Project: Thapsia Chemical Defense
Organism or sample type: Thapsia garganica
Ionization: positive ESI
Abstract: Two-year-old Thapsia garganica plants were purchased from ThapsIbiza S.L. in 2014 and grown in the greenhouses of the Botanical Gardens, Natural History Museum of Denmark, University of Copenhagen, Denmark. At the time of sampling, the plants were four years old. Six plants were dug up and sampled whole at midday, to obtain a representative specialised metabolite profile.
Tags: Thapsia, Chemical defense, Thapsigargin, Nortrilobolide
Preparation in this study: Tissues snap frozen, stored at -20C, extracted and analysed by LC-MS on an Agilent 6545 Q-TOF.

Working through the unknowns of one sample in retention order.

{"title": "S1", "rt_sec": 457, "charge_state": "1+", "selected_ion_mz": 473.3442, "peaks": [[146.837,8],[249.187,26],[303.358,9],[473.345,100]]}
Ion formula probably C24H50NaO7+. A better scan would help confirm this.

{"title": "S2", "rt_sec": 458, "charge_state": "1+", "selected_ion_mz": 487.3603, "peaks": [[259.769,2],[305.156,17,"C12H26NaO7+"],[456.348,1],[484.468,2],[487.361,100,"C25H52NaO7+ (precursor)"]]}
[M+Na]+ of C25H52O7; a weak lead is CCCCCCCCCCCCCOCCOCCOCCOCCOCCOCCO or something close to it. Likely class: Organooxygen compounds.
Candidates for C25H52O7 [M+Na]+, with the chance of each: CCCCCCCCCCCCCOCCOCCOCCOCCOCCOCCO, p=56% | CC(C)CCCCCCCCCCOCCOCCOCCOCCOCCOCCO, p=5% | other, p=39%

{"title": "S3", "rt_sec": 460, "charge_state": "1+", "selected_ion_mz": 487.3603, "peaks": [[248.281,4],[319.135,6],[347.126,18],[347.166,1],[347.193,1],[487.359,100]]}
Ion formula probably C25H52NaO7+. A better scan would help confirm this.

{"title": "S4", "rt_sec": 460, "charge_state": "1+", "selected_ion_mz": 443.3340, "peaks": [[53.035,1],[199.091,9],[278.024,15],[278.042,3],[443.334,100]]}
Ion formula probably C23H48NaO6+. A better scan would help confirm this.

{"title": "S5", "rt_sec": 463, "charge_state": "1+", "selected_ion_mz": 473.3442, "peaks": [[305.156,51,"C12H26NaO7+"],[305.221,2],[432.291,7],[470.880,7],[473.345,100,"C24H50NaO7+ (precursor)"]]}
[M+Na]+ of C24H50O7; probably Hexaethylene glycol monododecyl ether, CCCCCCCCCCCCOCCOCCOCCOCCOCCOCCO or a near isomer.
Candidates for C24H50O7 [M+Na]+, with the chance of each: Hexaethylene glycol monododecyl ether, CCCCCCCCCCCCOCCOCCOCCOCCOCCOCCO, p=70% | other, p=30%

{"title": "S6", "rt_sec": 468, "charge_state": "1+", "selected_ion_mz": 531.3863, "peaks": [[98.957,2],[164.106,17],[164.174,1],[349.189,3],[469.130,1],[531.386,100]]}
Ion formula C27H56NaO8+; adduct and structure open. Another ion of the same compound would help confirm this.

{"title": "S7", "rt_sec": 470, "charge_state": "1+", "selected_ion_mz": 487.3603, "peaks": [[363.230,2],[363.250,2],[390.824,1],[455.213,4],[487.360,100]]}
Ion formula probably C25H52NaO7+. A better scan would help confirm this.

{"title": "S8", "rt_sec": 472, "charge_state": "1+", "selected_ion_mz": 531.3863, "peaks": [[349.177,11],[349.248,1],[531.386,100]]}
Ion formula probably C27H56NaO8+. Another ion of the same compound would help confirm this.

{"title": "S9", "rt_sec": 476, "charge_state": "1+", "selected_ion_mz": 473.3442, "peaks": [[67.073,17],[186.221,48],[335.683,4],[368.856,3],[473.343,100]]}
Ion formula probably C24H50NaO7+. A better scan would help confirm this.

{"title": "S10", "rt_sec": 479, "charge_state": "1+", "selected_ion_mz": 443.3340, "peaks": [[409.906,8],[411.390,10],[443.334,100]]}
Ion formula probably C23H48NaO6+. A better scan would help confirm this.

{"title": "S11", "rt_sec": 480, "charge_state": "1+", "selected_ion_mz": 531.3863, "peaks": [[171.063,5,"C6H12NaO4+"],[349.187,13],[360.210,11],[425.320,15,"C23H46NaO5+"],[425.377,3],[531.388,100,"C27H56NaO8+ (precursor)"]]}
Ion C27H56NaO8+, likely [M+Na]+ of C27H56O8; structure open. Another ion of the same compound would help confirm this.

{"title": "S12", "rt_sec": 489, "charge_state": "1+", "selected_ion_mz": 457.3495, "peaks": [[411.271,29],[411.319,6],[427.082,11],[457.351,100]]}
Ion formula probably C24H50NaO6+. A better scan would help confirm this.

{"title": "S13", "rt_sec": 490, "charge_state": "1+", "selected_ion_mz": 443.3340, "peaks": [[73.028,31,"C3H5O2+"],[73.053,4],[73.106,1],[219.214,11],[441.036,4],[443.334,100,"C23H48NaO6+ (precursor)"]]}
Ion formula probably C23H48NaO6+. A better scan would help confirm this.
Candidates for C23H48O6 [M+Na]+, with the chance of each: 2-[2-[2-[2-(2-tridecoxyethoxy)ethoxy]ethoxy]ethoxy]ethanol, CCCCCCCCCCCCCOCCOCCOCCOCCOCCO, p=19% | other, p=81%

{"title": "S14", "rt_sec": 501, "charge_state": "1+", "selected_ion_mz": 709.4770, "peaks": [[55.055,31,"C4H7+"],[57.070,20,"C4H9+"],[67.054,17,"C5H7+"],[81.070,22,"C6H9+"],[93.070,13,"C7H9+"],[97.102,30,"C7H13+"],[107.084,17,"C8H11+"],[109.100,16,"C8H13+"],[134.981,100,"CH5NaO4P+"],[453.235,18,"C22H39NaO6P+"],[575.506,15,"C37H67O4+"],[576.467,14],[597.486,47],[599.005,12]]}
Ion C38H71NaO8P+, likely [M+Na]+ of C38H71O8P; structure open.
Candidates for C38H71O8P [M+Na]+, with the chance of each: CCCCCC=CCC=CCCCCCCCC(=O)OC(COC(=O)CCCCCCCCCCCCCCC)COP(=O)(O)OC, p=30% | CCCCCCC=CCC=CCCCCCCCC(=O)OC(COC(=O)CCCCCCCCCCCCCC)COP(=O)(O)OC, p=8% | CCCCC=CCC=CCCCCCCCC(=O)OC(COC(=O)CCCCCCCCCCCCCCCC)COP(=O)(O)OC, p=4% | CCCCCC=CCC=CCCCCCCCCCC(=O)OC(COC(=O)CCCCCCCCCCCCC)COP(=O)(O)OC, p=4% | CCCCCC=CCC=CCCCCCCCC(=O)OCC(COP(=O)(O)OC)OC(=O)CCCCCCCCCCCCCCC (in silico), p=3% | other, p=51%

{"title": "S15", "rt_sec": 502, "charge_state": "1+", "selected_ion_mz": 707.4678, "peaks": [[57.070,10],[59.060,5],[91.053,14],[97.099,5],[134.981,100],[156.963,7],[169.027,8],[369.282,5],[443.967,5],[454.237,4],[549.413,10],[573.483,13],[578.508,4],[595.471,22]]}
Fragments with one fitting formula: 59.060 C2H7N2+, 57.070 C4H9+.
